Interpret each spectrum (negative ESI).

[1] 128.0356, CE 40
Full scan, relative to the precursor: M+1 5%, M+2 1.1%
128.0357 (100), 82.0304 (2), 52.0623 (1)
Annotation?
Composition C5H6NO3-; not identified further. A better scan would help confirm this. Estimated probability 0.97. tR 17.7 min.
Annotated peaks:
  82.0304 C4H4NO- (CH2O2 lost)
  128.0357 precursor

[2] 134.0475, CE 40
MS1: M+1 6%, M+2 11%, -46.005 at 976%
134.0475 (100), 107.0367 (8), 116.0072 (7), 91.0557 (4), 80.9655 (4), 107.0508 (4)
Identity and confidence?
Composition C5H4N5-; not identified further. tR 17.8 min.

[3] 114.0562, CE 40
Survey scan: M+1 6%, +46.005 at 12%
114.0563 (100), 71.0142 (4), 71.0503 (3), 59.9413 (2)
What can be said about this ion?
C5H8NO2-; most likely C5H9NO2 as [M-H]-. No structure assigned. Estimated probability 0.79. tR 17.8 min.
Annotated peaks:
  71.0142 C3H3O2- (C2H5N lost)
  71.0503 C4H7O- (HNCO lost)
  114.0563 precursor

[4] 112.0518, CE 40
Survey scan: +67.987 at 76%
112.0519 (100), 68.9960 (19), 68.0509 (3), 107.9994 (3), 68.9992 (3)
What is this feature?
Tentative composition C4H6N3O-. tR 18.0 min.

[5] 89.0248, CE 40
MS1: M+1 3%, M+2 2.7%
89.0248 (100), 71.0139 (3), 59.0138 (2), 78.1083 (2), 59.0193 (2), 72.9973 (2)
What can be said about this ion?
[M-H]- of C3H6O3; a weak lead is Glyceraldehyde, O=CC(O)CO or something close to it. tR 18.0 min.

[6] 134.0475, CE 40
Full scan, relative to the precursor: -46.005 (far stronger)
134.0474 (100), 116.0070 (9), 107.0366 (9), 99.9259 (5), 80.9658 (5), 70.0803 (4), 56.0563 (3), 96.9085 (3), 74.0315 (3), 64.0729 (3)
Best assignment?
Composition C5H4N5-; not identified further. tR 18.2 min.

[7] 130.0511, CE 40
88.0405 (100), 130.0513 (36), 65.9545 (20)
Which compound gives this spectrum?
Composition C5H8NO3-; not identified further. A better scan would help confirm this. Estimated probability 0.98. The spectrum may be mixed. tR 18.3 min.
Annotated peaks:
  88.0405 C3H6NO2- (C2H2O lost)
  130.0513 precursor

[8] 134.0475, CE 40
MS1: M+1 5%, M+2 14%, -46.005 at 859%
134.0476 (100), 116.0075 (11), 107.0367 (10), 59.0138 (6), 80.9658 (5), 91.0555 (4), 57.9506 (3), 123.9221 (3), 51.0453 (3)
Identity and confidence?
Composition C5H4N5-; not identified further. tR 18.4 min.

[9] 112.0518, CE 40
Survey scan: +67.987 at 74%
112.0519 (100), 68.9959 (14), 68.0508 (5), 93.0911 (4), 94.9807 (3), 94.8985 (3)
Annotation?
C4H6N3O-; most likely C4H7N3O as [M-H]-. No structure assigned. tR 18.4 min.

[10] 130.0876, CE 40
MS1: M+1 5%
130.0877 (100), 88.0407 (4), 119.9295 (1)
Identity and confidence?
Composition C6H12NO2-; not identified further. A better scan would help confirm this. Estimated probability 0.96. tR 18.6 min.
Annotated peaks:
  88.0407 C3H6NO2- (C3H6 lost)
  130.0877 precursor

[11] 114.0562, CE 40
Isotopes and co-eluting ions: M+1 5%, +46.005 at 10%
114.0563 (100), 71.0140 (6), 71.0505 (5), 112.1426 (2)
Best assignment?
C5H8NO2-; most likely C5H9NO2 as [M-H]-. No structure assigned. Estimated probability 0.76. tR 18.6 min.
Annotated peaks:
  71.0140 C3H3O2- (C2H5N lost)
  71.0505 C4H7O- (HNCO lost)
  114.0563 precursor

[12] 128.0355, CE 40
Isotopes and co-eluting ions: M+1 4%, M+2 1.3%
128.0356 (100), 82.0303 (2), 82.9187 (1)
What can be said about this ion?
Composition C5H6NO3-; not identified further. A better scan would help confirm this. Estimated probability 0.98. tR 18.9 min.
Annotated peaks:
  82.0303 C4H4NO- (CH2O2 lost)
  128.0356 precursor

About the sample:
Species: Mus musculus
Mass spectrometer: Thermo Q Exactive Plus Orbitrap
Preparation in this study: BMDMs extracted with cold 80:20 methanol/water; HILIC XBridge Amide column, pH 9 ammonium acetate/hydroxide and acetonitrile gradient; Q Exactive, positive/negative polarity switching, data-dependent MS2.
Run details: material: bone marrow-derived macrophages; genotype: wild type; treatment: untreated; chromatography: HILIC; XBridge Amide (100 x 4.6mm, 3.5um)
Project: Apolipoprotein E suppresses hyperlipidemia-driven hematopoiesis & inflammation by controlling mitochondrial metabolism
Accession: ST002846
